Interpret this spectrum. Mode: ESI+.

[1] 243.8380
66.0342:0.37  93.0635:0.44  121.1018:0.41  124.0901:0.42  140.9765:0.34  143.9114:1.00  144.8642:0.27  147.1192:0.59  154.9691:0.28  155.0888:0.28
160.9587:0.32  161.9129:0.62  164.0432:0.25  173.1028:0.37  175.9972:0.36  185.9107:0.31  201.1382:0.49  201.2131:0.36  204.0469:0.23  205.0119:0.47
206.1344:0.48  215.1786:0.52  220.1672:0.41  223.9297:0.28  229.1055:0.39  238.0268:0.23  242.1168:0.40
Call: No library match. Formula: undetermined. tR 255 s.

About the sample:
MS platform: Xevo TQ MS
Sample metadata: run type: blank
Title: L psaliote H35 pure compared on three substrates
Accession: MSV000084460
